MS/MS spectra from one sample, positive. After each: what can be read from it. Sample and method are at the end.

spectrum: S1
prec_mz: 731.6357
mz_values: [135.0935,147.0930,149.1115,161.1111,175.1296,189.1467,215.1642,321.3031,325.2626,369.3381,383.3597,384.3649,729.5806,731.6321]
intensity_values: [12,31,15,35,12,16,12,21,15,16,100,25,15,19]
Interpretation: No confident formula. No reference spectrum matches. Eluted at 624 s.

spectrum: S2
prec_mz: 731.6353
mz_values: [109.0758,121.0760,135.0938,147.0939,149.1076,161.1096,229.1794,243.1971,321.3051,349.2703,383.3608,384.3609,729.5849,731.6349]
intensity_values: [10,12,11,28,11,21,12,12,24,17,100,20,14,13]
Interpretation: Fragments with one fitting formula: 149.1076 C9H13N2+, 121.0760 C7H9N2+, 109.0758 C6H9N2+. No confident formula. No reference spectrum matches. Eluted at 626 s.

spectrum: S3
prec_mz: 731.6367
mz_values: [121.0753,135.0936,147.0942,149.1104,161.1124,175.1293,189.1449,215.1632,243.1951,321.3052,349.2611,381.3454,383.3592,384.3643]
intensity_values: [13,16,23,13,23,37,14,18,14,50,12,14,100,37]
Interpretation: No confident formula. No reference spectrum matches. Eluted at 623 s.

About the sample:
Instrument: maXis
Run details: method: C18 reverse phase, ESI positive, maXis; run type: blank
Data set: Sarcophyton coral samples from Palau
Tags: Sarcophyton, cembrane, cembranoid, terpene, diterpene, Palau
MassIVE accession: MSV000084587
